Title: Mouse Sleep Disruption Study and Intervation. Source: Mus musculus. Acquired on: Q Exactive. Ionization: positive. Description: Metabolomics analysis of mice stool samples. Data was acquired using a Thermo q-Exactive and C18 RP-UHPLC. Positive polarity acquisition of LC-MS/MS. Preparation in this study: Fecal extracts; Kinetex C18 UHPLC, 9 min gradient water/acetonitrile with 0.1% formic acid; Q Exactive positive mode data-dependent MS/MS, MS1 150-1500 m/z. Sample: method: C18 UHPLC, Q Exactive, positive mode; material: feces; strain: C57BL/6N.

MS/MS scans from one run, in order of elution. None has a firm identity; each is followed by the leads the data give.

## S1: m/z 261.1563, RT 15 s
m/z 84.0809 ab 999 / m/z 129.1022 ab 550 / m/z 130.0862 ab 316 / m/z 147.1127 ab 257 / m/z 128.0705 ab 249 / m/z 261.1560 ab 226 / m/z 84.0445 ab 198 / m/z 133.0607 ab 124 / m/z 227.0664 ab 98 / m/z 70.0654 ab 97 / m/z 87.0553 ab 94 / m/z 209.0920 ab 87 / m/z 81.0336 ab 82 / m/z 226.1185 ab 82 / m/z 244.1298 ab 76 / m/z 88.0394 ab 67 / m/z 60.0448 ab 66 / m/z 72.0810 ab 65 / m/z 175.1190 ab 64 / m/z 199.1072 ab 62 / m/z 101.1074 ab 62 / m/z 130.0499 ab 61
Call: [M+H]+ of C10H20N4O4; a weak lead is glycylglycyllysine, NCCCCC(NC(=O)CNC(=O)CN)C(=O)O or something close to it.
Possible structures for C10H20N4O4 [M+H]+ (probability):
  0.53 glycylglycyllysine, NCCCCC(NC(=O)CNC(=O)CN)C(=O)O
  0.12 Asparaginyl-Lysine, NCCCCC(NC(=O)C(N)CC(N)=O)C(=O)O
  0.35 other
Peak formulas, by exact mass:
  60.0448: C2H6NO+
  70.0654: C4H8N+
  72.0810: C4H10N+
  81.0336: C5H5O+
  84.0445: C4H6NO+
  84.0809: C5H10N+
  87.0553: C3H7N2O+
  88.0394: C3H6NO2+
  101.1074: C5H13N2+
  128.0705: C6H10NO2+
  130.0499: C5H8NO3+
  130.0862: C6H12NO2+
  133.0607: C4H9N2O3+
  147.1127: C6H15N2O2+
  175.1190: C6H15N4O2+ (loss of C4H6O2)
  199.1072: C9H15N2O3+ (loss of CH6N2O)
  226.1185: C10H16N3O3+ (loss of H2O + NH3)
  244.1298: C10H18N3O4+ (loss of NH3)
  261.1560: C10H21N4O4+ (precursor)

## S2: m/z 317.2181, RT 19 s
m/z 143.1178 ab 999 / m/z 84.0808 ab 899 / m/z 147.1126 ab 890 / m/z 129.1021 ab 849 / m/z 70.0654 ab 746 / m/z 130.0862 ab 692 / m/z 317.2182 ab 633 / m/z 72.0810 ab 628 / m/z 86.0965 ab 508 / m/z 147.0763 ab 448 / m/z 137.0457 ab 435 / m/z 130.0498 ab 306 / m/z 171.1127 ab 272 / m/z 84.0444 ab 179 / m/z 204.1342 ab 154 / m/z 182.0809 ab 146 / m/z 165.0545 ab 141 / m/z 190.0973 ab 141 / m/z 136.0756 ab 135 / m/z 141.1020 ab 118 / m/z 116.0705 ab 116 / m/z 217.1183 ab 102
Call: [M+H]+ of C14H28N4O4; a weak lead is isoleucylglycyllysine, CCC(C)C(N)C(=O)NCC(=O)NC(CCCCN)C(=O)O or something close to it.
Possible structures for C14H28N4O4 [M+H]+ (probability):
  0.09 leucylglycyllysine, CC(C)CC(N)C(=O)NCC(=O)NC(CCCCN)C(=O)O
  0.07 isoleucylglycyllysine, CCC(C)C(N)C(=O)NCC(=O)NC(CCCCN)C(=O)O
  0.04 glycylisoleucyllysine, CCC(C)C(NC(=O)CN)C(=O)NC(CCCCN)C(=O)O
  0.80 other
Peak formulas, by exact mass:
  70.0654: C4H8N+
  72.0810: C4H10N+
  84.0444: C4H6NO+
  84.0808: C5H10N+
  86.0965: C5H12N+
  116.0705: C5H10NO2+
  130.0498: C5H8NO3+
  130.0862: C6H12NO2+
  137.0457: C5H5N4O+
  141.1020: C7H13N2O+
  143.1178: C7H15N2O+
  147.0763: C5H11N2O3+
  147.1126: C6H15N2O2+
  165.0545: C9H9O3+
  171.1127: C8H15N2O2+
  204.1342: C8H18N3O3+
  217.1183: C9H17N2O4+
  317.2182: C14H29N4O4+ (precursor)

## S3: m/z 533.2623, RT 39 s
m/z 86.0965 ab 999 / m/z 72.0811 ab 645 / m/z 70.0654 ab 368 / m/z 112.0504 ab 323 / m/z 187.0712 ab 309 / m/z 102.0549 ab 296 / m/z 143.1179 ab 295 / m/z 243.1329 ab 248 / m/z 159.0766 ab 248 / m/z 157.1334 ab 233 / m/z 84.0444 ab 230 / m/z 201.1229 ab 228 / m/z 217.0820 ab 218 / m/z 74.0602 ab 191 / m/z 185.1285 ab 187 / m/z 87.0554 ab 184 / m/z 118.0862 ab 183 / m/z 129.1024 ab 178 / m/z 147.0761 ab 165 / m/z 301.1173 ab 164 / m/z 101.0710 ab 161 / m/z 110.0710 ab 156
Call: Low-mass fragments fit 159.0766 C6H11N2O3+, 157.1334 C8H17N2O+, 147.0761 C5H11N2O3+, 143.1179 C7H15N2O+, 118.0862 C5H12NO2+, 112.0504 C4H6N3O+, 110.0710 C5H8N3+, 102.0549 C4H8NO2+, 101.0710 C4H9N2O+, 87.0554 C3H7N2O+, 86.0965 C5H12N+, 84.0444 C4H6NO+, 74.0602 C3H8NO+, 72.0811 C4H10N+, 70.0654 C4H8N+. Possible markers: 110.0710 (histidine immonium), 86.0965 (leucine or isoleucine immonium), 84.0444 (glutamate or glutamine fragment). No confident formula. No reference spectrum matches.

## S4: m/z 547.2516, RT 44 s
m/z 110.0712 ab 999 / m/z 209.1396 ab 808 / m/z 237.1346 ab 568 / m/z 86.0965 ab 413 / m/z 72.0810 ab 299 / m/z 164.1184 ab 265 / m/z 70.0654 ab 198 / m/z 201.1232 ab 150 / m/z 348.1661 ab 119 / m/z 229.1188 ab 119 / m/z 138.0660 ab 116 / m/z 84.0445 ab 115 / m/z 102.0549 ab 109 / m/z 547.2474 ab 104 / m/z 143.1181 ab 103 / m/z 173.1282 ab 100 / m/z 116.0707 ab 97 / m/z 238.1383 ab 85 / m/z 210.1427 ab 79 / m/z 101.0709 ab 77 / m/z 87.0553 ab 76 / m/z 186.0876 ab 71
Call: C25H35N6O8+; most likely C25H34N6O8 as [M+H]+. No structure assigned. Class: Polypeptides.
Possible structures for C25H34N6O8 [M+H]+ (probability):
  0.15 CC(C)C(NC(=O)C(N)Cc1cnc[nH]1)C(=O)NC(CCC(=O)O)C(=O)NC(Cc1ccc(O)cc1)C(=O)O (in silico)
  0.03 CC(C)C(NC(=O)C(N)Cc1cnc[nH]1)C(=O)NC(Cc1ccc(O)cc1)C(=O)NC(CCC(=O)O)C(=O)O (in silico)
  0.82 other
Peak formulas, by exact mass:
  70.0654: C4H8N+
  72.0810: C4H10N+
  84.0445: C4H6NO+
  86.0965: C5H12N+
  87.0553: C3H7N2O+
  101.0709: C4H9N2O+
  102.0549: C4H8NO2+
  110.0712: C5H8N3+
  116.0707: C5H10NO2+
  138.0660: C6H8N3O+
  143.1181: C7H15N2O+
  164.1184: C9H14N3+
  173.1282: C8H17N2O2+
  186.0876: C7H12N3O3+
  201.1232: C9H17N2O3+
  209.1396: C10H17N4O+
  237.1346: C11H17N4O2+
  547.2474: C25H35N6O8+ (precursor)

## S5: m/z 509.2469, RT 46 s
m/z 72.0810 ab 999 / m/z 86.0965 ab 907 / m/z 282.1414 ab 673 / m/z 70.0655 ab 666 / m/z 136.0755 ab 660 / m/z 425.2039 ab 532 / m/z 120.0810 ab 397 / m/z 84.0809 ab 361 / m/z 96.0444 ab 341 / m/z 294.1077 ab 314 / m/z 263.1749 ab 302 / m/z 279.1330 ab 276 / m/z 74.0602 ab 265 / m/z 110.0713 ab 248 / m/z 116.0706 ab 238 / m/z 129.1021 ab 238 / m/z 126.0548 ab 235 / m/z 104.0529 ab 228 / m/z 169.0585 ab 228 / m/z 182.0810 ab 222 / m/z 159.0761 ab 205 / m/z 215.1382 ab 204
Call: Low-mass fragments fit 159.0761 C6H11N2O3+, 126.0548 C6H8NO2+, 116.0706 C5H10NO2+, 110.0713 C5H8N3+, 96.0444 C5H6NO+, 86.0965 C5H12N+, 84.0809 C5H10N+, 74.0602 C3H8NO+, 72.0810 C4H10N+, 70.0655 C4H8N+. Possible markers: 110.0713 (histidine immonium), 86.0965 (leucine or isoleucine immonium), 84.0809 (lysine or pipecolate immonium). Tentative formulas, best first: C29H37N2O4S+ (score 0.18, explains 92%); C23H38N2NaO9+ (score 0.16, explains 92%). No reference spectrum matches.

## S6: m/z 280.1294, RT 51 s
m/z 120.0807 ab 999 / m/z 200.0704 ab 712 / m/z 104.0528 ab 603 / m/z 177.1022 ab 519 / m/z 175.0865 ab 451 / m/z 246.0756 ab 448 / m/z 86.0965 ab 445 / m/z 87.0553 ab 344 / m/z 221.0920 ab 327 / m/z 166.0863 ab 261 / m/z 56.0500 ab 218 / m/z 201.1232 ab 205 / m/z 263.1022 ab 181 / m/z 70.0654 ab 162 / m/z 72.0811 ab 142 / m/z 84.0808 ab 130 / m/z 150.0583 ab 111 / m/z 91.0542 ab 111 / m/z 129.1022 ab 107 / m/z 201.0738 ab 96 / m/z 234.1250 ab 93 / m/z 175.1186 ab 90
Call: [M+H]+ of C13H17N3O4; probably asparaginyl-phenylalanine, NC(=O)CC(N)C(=O)NC(Cc1ccccc1)C(=O)O or a near isomer.
Possible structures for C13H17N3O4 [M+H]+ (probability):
  0.89 asparaginyl-phenylalanine, NC(=O)CC(N)C(=O)NC(Cc1ccccc1)C(=O)O
  0.11 other
Peak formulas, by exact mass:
  56.0500: C3H6N+
  70.0654: C4H8N+
  72.0811: C4H10N+
  84.0808: C5H10N+
  86.0965: C5H12N+
  87.0553: C3H7N2O+
  91.0542: C7H7+
  166.0863: C9H12NO2+
  175.0865: C10H11N2O+
  177.1022: C10H13N2O+
  200.0704: C12H10NO2+ (loss of CH8N2O2)
  221.0920: C11H13N2O3+ (loss of C2H5NO)
  263.1022: C13H15N2O4+ (loss of NH3)

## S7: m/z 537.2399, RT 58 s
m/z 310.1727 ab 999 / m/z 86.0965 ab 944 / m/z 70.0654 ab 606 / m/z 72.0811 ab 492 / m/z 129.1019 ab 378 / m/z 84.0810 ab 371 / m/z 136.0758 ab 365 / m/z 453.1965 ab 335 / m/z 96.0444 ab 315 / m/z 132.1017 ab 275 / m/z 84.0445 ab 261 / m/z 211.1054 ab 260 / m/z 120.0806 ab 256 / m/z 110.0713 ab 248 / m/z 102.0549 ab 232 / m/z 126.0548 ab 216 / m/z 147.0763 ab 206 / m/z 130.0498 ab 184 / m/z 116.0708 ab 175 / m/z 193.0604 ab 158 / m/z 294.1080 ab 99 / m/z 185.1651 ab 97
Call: Low-mass fragments fit 147.0763 C5H11N2O3+, 130.0498 C5H8NO3+, 116.0708 C5H10NO2+, 110.0713 C5H8N3+, 102.0549 C4H8NO2+, 96.0444 C5H6NO+, 86.0965 C5H12N+, 84.0810 C5H10N+, 84.0445 C4H6NO+, 72.0811 C4H10N+, 70.0654 C4H8N+. Possible markers: 110.0713 (histidine immonium), 86.0965 (leucine or isoleucine immonium), 84.0810 (lysine or pipecolate immonium). Tentative formulas, best first: C21H37N4O12+ (score 0.11, explains 100%). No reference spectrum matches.

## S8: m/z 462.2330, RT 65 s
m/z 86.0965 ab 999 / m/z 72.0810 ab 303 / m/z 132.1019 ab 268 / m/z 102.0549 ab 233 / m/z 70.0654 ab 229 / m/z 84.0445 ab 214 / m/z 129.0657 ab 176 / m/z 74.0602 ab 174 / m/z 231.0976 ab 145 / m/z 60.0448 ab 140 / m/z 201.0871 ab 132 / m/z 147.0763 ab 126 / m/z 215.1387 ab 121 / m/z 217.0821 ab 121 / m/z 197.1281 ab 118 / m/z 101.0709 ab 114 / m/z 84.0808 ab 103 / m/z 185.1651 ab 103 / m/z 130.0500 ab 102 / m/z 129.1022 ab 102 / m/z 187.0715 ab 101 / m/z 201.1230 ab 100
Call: Low-mass fragments fit 147.0763 C5H11N2O3+, 132.1019 C6H14NO2+, 130.0500 C5H8NO3+, 129.0657 C5H9N2O2+, 102.0549 C4H8NO2+, 101.0709 C4H9N2O+, 86.0965 C5H12N+, 84.0808 C5H10N+, 84.0445 C4H6NO+, 74.0602 C3H8NO+, 72.0810 C4H10N+, 70.0654 C4H8N+, 60.0448 C2H6NO+. Possible markers: 86.0965 (leucine or isoleucine immonium), 84.0445 (glutamate or glutamine fragment), 70.0654 (proline immonium). No confident formula. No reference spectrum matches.

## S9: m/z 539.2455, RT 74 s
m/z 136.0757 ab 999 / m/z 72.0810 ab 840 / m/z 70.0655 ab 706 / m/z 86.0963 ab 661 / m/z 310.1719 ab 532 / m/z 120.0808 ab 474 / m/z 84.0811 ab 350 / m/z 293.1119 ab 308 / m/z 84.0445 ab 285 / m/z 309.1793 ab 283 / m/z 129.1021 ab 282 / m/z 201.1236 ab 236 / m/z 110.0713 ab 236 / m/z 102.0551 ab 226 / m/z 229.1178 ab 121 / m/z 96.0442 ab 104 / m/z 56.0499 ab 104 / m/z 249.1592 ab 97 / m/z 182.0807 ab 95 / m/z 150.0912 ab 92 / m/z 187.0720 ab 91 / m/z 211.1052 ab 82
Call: Low-mass fragments fit 150.0912 C9H12NO+, 110.0713 C5H8N3+, 102.0551 C4H8NO2+, 86.0963 C5H12N+, 84.0811 C5H10N+, 84.0445 C4H6NO+, 72.0810 C4H10N+, 70.0655 C4H8N+, 56.0499 C3H6N+. Possible markers: 110.0713 (histidine immonium), 86.0963 (leucine or isoleucine immonium), 84.0811 (lysine or pipecolate immonium). Tentative formulas, best first: C22H39N2O13+ (score 0.23, explains 96%). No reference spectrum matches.

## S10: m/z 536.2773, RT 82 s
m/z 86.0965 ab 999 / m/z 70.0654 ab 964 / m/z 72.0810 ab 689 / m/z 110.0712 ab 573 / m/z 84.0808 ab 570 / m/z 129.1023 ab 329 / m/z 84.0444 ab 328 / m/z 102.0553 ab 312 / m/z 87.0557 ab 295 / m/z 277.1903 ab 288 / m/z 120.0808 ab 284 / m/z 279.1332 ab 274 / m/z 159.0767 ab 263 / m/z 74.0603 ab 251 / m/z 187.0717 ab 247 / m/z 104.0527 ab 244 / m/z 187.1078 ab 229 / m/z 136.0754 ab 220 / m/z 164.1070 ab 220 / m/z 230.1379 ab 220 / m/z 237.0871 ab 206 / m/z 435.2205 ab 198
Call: Low-mass fragments fit 164.1070 C10H14NO+, 159.0767 C6H11N2O3+, 110.0712 C5H8N3+, 102.0553 C4H8NO2+, 87.0557 C3H7N2O+, 86.0965 C5H12N+, 84.0808 C5H10N+, 84.0444 C4H6NO+, 74.0603 C3H8NO+, 72.0810 C4H10N+, 70.0654 C4H8N+. Possible markers: 110.0712 (histidine immonium), 86.0965 (leucine or isoleucine immonium), 84.0808 (lysine or pipecolate immonium). Tentative formulas, best first: C27H42N3O6S+ (score 0.22, explains 100%). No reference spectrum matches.

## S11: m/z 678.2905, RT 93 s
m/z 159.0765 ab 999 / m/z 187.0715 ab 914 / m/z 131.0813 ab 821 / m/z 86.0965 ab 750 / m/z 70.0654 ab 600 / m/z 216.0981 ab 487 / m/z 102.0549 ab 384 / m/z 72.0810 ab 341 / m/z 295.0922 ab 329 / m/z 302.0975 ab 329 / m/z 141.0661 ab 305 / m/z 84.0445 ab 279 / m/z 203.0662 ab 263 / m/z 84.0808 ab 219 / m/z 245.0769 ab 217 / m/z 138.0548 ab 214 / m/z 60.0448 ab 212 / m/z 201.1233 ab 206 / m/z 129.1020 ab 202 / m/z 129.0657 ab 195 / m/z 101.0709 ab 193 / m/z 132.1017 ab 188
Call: Low-mass fragments fit 159.0765 C6H11N2O3+, 141.0661 C6H9N2O2+, 138.0548 C7H8NO2+, 131.0813 C5H11N2O2+, 129.0657 C5H9N2O2+, 102.0549 C4H8NO2+, 101.0709 C4H9N2O+, 86.0965 C5H12N+, 84.0808 C5H10N+, 84.0445 C4H6NO+, 72.0810 C4H10N+, 70.0654 C4H8N+, 60.0448 C2H6NO+. Possible markers: 86.0965 (leucine or isoleucine immonium), 84.0808 (lysine or pipecolate immonium), 84.0445 (glutamate or glutamine fragment). No confident formula. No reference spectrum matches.

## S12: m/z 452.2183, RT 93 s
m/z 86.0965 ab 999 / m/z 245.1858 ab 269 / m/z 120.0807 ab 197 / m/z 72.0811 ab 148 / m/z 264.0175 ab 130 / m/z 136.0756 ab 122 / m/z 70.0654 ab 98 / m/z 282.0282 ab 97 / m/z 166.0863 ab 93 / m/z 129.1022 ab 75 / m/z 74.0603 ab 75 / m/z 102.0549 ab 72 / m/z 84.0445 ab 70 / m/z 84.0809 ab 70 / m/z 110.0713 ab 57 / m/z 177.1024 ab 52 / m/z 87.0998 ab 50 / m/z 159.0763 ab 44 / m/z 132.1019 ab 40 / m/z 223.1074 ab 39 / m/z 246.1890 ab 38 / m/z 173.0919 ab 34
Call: Low-mass fragments fit 110.0713 C5H8N3+, 102.0549 C4H8NO2+, 86.0965 C5H12N+, 84.0809 C5H10N+, 84.0445 C4H6NO+, 74.0603 C3H8NO+, 72.0811 C4H10N+, 70.0654 C4H8N+. Possible markers: 86.0965 (leucine or isoleucine immonium). Tentative formulas, best first: C25H30N3O5+ (score 0.17, explains 97%). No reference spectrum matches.

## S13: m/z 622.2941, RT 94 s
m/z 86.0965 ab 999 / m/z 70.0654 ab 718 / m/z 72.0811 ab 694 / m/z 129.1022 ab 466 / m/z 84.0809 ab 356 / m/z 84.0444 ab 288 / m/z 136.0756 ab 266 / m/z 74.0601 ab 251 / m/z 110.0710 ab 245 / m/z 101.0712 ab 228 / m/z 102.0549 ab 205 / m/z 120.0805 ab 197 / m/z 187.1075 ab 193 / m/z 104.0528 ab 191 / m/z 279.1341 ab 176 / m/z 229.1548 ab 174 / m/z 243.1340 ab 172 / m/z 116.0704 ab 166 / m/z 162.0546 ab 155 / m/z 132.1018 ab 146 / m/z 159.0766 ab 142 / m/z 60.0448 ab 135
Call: Low-mass fragments fit 159.0766 C6H11N2O3+, 132.1018 C6H14NO2+, 116.0704 C5H10NO2+, 110.0710 C5H8N3+, 102.0549 C4H8NO2+, 101.0712 C4H9N2O+, 86.0965 C5H12N+, 84.0809 C5H10N+, 84.0444 C4H6NO+, 74.0601 C3H8NO+, 72.0811 C4H10N+, 70.0654 C4H8N+, 60.0448 C2H6NO+. Possible markers: 110.0710 (histidine immonium), 86.0965 (leucine or isoleucine immonium), 84.0809 (lysine or pipecolate immonium). Tentative formulas, best first: C34H44N3O6S+ (score 0.11, explains 100%). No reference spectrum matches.

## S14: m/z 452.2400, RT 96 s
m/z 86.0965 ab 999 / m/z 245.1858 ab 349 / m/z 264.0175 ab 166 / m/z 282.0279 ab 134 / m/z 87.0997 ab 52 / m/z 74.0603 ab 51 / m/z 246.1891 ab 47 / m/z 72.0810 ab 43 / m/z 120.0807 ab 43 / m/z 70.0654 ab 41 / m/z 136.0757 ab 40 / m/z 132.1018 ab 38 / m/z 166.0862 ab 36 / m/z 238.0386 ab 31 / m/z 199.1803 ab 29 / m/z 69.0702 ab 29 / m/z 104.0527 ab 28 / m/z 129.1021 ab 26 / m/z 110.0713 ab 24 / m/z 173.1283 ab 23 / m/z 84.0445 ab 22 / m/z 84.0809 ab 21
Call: Low-mass fragments fit 86.0965 C5H12N+, 74.0603 C3H8NO+. Possible markers: 86.0965 (leucine or isoleucine immonium). No confident formula. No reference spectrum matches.

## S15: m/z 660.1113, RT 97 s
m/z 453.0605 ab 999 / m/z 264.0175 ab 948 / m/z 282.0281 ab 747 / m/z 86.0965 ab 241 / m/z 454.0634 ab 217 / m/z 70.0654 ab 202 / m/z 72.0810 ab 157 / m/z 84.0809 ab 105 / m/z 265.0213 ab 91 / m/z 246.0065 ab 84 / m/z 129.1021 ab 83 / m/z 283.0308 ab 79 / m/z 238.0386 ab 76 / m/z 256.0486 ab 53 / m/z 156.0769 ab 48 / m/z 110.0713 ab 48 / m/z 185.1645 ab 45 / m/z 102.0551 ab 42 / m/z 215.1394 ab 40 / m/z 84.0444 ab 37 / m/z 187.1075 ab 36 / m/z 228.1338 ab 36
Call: Low-mass fragments fit 86.0965 C5H12N+, 84.0809 C5H10N+, 72.0810 C4H10N+, 70.0654 C4H8N+. Possible markers: 86.0965 (leucine or isoleucine immonium), 70.0654 (proline immonium). No confident formula. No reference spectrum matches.

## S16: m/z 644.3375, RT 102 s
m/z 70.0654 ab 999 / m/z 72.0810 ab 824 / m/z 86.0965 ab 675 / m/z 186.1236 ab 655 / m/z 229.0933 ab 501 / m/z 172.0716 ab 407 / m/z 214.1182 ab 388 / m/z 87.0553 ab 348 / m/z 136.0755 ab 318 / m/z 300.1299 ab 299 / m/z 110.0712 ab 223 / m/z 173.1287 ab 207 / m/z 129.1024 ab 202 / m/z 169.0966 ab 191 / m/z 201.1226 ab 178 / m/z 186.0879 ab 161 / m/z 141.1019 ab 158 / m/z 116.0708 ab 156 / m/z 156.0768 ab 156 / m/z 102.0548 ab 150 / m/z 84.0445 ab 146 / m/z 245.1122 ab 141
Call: Ion formula probably C26H46N9O10+. A better scan would help confirm this.
Peak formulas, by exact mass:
  70.0654: C4H8N+
  72.0810: C4H10N+
  84.0445: C4H6NO+
  86.0965: C5H12N+
  87.0553: C3H7N2O+
  102.0548: C4H8NO2+
  110.0712: C5H8N3+
  116.0708: C5H10NO2+
  141.1019: C7H13N2O+
  156.0768: C6H10N3O2+
  169.0966: C8H13N2O2+
  172.0716: C6H10N3O3+
  173.1287: C8H17N2O2+
  186.0879: C7H12N3O3+
  186.1236: C8H16N3O2+
  201.1226: C9H17N2O3+
  214.1182: C9H16N3O3+
  245.1122: C10H17N2O5+

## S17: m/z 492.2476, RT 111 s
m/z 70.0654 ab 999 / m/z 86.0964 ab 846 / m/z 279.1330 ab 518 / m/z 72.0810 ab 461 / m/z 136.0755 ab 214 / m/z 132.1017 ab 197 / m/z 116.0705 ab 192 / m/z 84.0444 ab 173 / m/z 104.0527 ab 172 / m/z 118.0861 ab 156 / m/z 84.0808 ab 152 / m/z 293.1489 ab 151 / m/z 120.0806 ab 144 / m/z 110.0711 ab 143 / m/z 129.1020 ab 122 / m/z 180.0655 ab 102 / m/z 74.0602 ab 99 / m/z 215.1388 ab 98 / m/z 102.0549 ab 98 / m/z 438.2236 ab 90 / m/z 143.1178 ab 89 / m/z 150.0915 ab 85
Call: Low-mass fragments fit 150.0915 C9H12NO+, 143.1178 C7H15N2O+, 132.1017 C6H14NO2+, 118.0861 C5H12NO2+, 116.0705 C5H10NO2+, 110.0711 C5H8N3+, 102.0549 C4H8NO2+, 86.0964 C5H12N+, 84.0808 C5H10N+, 84.0444 C4H6NO+, 74.0602 C3H8NO+, 72.0810 C4H10N+, 70.0654 C4H8N+. Possible markers: 86.0964 (leucine or isoleucine immonium), 84.0808 (lysine or pipecolate immonium), 84.0444 (glutamate or glutamine fragment). No confident formula. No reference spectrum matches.

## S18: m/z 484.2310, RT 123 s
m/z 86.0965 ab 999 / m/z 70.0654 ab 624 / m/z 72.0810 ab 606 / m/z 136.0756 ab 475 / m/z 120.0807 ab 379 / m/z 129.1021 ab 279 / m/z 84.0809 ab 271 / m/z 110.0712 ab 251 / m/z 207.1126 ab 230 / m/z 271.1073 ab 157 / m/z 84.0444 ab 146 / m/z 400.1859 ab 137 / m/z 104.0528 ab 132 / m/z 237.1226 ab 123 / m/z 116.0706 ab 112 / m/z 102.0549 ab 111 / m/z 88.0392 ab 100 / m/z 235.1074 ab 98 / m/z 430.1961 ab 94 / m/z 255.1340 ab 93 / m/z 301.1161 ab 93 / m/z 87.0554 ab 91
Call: Ion formula probably C27H34NO7+. This spectrum alone may not be enough to confirm it.
Peak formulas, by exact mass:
  70.0654: C4H8N+
  72.0810: C4H10N+
  84.0444: C4H6NO+
  84.0809: C5H10N+
  86.0965: C5H12N+
  88.0392: C3H6NO2+
  102.0549: C4H8NO2+
  116.0706: C5H10NO2+
  400.1859: C23H28O6+•

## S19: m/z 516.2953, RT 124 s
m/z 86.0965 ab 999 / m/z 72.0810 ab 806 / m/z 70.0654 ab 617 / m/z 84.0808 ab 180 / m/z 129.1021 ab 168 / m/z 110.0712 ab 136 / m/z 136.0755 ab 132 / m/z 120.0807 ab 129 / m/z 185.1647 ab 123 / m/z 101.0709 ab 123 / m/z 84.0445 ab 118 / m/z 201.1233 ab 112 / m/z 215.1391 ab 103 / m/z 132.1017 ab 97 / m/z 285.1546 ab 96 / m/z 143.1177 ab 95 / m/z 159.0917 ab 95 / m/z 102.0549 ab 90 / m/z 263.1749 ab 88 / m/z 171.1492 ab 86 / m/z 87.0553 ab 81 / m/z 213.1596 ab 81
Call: Low-mass fragments fit 171.1492 C9H19N2O+, 159.0917 C10H11N2+, 110.0712 C5H8N3+, 102.0549 C4H8NO2+, 101.0709 C4H9N2O+, 87.0553 C3H7N2O+, 86.0965 C5H12N+, 84.0808 C5H10N+, 84.0445 C4H6NO+, 72.0810 C4H10N+, 70.0654 C4H8N+. Possible markers: 86.0965 (leucine or isoleucine immonium), 84.0808 (lysine or pipecolate immonium), 70.0654 (proline immonium). No confident formula. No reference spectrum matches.

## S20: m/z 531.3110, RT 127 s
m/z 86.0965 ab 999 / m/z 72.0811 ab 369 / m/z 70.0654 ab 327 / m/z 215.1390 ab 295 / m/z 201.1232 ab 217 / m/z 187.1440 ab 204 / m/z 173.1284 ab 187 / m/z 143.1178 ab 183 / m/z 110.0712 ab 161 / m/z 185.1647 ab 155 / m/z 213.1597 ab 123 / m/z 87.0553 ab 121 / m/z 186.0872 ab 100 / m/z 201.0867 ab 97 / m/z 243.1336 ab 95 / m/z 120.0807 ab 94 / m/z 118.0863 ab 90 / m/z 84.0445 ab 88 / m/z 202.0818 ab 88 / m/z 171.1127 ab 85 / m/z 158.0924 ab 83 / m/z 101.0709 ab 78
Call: Low-mass fragments fit 158.0924 C6H12N3O2+, 143.1178 C7H15N2O+, 118.0863 C5H12NO2+, 110.0712 C5H8N3+, 101.0709 C4H9N2O+, 87.0553 C3H7N2O+, 86.0965 C5H12N+, 84.0445 C4H6NO+, 72.0811 C4H10N+, 70.0654 C4H8N+. Possible markers: 110.0712 (histidine immonium), 86.0965 (leucine or isoleucine immonium), 70.0654 (proline immonium). No confident formula. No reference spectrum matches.

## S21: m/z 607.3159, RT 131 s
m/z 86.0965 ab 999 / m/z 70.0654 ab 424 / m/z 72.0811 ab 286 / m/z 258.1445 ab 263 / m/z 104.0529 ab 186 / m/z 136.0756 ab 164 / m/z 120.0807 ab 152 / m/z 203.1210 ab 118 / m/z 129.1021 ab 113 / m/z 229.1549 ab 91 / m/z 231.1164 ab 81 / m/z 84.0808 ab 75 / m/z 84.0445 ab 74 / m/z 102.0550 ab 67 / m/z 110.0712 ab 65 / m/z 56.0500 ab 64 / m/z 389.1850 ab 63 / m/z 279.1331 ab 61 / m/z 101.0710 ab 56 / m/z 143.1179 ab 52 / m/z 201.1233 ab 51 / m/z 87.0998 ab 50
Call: Low-mass fragments fit 143.1179 C7H15N2O+, 110.0712 C5H8N3+, 102.0550 C4H8NO2+, 101.0710 C4H9N2O+, 86.0965 C5H12N+, 84.0808 C5H10N+, 84.0445 C4H6NO+, 72.0811 C4H10N+, 70.0654 C4H8N+, 56.0500 C3H6N+. Possible markers: 86.0965 (leucine or isoleucine immonium), 70.0654 (proline immonium). No confident formula. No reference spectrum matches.

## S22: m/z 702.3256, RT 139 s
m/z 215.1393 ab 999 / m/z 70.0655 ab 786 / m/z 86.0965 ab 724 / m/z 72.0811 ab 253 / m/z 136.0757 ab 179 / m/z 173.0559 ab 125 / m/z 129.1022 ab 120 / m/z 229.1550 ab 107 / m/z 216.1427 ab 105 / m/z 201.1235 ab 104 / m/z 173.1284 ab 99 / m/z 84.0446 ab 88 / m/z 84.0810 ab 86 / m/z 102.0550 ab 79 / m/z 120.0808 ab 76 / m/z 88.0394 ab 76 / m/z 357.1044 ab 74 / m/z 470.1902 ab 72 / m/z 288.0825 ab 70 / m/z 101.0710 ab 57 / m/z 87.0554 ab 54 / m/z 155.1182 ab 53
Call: Low-mass fragments fit 173.1284 C8H17N2O2+, 173.0559 C6H9N2O4+, 155.1182 C8H15N2O+, 102.0550 C4H8NO2+, 101.0710 C4H9N2O+, 88.0394 C3H6NO2+, 87.0554 C3H7N2O+, 86.0965 C5H12N+, 84.0810 C5H10N+, 84.0446 C4H6NO+, 72.0811 C4H10N+, 70.0655 C4H8N+. Possible markers: 86.0965 (leucine or isoleucine immonium), 70.0655 (proline immonium). Tentative formulas, best first: C39H43F3N5O4+ (score 0.50, explains 100%). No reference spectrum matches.
